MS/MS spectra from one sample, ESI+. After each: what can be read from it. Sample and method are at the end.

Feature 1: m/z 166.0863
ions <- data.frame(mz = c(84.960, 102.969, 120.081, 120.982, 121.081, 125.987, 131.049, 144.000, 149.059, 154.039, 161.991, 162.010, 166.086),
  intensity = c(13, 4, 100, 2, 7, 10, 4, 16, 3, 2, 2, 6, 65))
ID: Phenylalanine, NC(Cc1ccccc1)C(=O)O; C9H11NO2, [M+H]+. No standard was run. Likely class: Carboxylic acids and derivatives. This scan alone may not settle the call. Eluted at 0.5 min.
Ranked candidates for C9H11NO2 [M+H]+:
0.92 Phenylalanine, NC(Cc1ccccc1)C(=O)O
0.08 other
Peaks:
166.086 C9H12NO2+ (precursor)
120.081 C8H10N+ phenylalanine immonium

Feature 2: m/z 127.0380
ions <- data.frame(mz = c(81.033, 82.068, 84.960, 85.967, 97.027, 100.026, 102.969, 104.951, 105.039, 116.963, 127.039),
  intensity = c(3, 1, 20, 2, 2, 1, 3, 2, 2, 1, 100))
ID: Likely inorganic or metal-containing ion. This scan alone may not settle the call. Eluted at 0.7 min.

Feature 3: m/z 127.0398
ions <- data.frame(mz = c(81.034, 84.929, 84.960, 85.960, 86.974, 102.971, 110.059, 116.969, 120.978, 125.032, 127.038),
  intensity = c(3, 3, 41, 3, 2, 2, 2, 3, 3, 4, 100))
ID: Tentative composition C6H7O3+. Eluted at 1.7 min.

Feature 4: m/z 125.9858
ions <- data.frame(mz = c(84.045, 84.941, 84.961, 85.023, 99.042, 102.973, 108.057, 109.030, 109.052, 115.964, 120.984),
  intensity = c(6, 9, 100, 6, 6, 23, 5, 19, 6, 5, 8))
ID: Probably not a sample metabolite as such: calcium adduct ion, CaC3H4NO2+. Eluted at 1.9 min.

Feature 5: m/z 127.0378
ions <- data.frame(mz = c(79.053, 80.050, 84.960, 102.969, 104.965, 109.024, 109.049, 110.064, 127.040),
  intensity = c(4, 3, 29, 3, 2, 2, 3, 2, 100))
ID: Likely inorganic or metal-containing ion. Eluted at 1.4 min.

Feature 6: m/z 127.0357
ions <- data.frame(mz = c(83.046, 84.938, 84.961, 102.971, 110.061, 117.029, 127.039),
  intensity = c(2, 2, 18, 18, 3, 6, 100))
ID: Likely inorganic or metal-containing ion. This scan alone may not settle the call. Eluted at 0.9 min.

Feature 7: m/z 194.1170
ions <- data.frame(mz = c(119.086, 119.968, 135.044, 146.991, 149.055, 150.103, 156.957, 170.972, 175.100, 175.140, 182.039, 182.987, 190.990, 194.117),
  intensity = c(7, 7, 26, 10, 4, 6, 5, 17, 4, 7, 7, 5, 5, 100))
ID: Tentative composition C11H16NO2+. Eluted at 1.2 min.

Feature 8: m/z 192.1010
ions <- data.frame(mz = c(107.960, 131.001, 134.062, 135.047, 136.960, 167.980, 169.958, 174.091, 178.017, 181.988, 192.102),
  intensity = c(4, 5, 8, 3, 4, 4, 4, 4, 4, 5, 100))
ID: The ion is C11H14NO2+. This scan alone may not settle the call. Eluted at 2.1 min.

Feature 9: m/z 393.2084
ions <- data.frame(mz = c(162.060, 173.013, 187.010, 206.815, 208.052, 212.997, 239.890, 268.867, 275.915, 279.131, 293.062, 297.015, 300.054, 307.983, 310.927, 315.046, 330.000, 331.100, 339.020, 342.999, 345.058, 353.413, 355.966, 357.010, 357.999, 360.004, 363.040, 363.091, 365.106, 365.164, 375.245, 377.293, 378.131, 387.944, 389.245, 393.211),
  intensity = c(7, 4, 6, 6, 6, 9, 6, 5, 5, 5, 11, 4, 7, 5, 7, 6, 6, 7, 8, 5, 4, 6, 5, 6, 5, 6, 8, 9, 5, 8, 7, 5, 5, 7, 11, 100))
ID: Tentative composition C16H34NaO9+. Another ion of the same compound would help confirm this. Eluted at 2.3 min.

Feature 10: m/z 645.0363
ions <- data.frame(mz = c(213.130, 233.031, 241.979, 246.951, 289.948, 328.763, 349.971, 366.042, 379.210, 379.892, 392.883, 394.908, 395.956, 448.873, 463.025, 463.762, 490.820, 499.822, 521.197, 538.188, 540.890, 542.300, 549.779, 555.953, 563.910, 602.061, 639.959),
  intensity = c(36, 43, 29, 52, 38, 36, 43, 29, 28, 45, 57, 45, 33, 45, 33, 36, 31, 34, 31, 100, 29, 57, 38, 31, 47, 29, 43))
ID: Likely inorganic or metal-containing ion. Eluted at 1.9 min.

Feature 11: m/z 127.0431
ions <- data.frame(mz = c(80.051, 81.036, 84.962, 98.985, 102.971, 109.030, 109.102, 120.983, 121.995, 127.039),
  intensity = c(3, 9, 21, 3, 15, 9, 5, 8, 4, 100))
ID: Likely inorganic or metal-containing ion. This scan alone may not settle the call. Eluted at 0.9 min.

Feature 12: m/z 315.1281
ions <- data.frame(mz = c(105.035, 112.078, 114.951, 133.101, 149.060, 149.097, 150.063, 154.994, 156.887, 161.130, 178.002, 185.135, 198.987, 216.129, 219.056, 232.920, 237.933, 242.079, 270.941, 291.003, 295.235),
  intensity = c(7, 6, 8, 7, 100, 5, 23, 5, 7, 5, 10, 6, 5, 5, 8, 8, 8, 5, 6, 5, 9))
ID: Fragments with one fitting formula: 149.097 C10H13O+. Eluted at 0.8 min.

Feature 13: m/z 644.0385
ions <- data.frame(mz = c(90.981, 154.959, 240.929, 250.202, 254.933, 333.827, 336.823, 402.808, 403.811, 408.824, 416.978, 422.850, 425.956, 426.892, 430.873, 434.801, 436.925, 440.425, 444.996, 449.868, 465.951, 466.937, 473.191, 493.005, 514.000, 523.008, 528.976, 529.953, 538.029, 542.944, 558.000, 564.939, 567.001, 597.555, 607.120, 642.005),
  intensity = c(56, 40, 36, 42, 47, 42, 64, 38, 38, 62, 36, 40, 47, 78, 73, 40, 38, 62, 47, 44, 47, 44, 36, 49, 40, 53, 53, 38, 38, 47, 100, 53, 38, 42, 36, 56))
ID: Likely inorganic or metal-containing ion. Eluted at 2.5 min.

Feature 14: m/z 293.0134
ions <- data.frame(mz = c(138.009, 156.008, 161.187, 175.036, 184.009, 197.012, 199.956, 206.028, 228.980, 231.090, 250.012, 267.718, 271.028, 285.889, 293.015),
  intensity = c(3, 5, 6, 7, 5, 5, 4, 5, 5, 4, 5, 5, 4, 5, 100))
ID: Tentative composition C9H10N4NaO2S2+. This scan alone may not settle the call. Eluted at 2.3 min.

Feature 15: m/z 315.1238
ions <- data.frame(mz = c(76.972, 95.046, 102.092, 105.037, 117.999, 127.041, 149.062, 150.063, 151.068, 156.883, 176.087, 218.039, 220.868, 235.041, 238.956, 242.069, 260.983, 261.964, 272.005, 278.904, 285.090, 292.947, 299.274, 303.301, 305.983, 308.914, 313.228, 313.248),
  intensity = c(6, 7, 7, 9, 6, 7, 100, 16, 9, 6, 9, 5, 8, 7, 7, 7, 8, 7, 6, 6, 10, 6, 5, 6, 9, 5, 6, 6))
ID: Tentative composition C18H19O5+. This scan alone may not settle the call. Much of the strong signal is not assigned to this ion. Eluted at 1.5 min.

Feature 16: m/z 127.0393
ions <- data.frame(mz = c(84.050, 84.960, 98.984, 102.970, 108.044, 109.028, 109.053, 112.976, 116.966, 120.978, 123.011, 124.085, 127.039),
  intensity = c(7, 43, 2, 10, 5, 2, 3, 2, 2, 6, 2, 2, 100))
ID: Likely inorganic or metal-containing ion. Eluted at 0.6 min.

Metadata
Organism: Homo sapiens
MS platform: impact
Extract: ethanol-water (9:1)
Method: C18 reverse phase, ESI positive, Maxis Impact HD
Time: day 0
Clinical group: healthy
Material: feces
Study: Malawi Legume Study
Tags: Stool, metabolomics
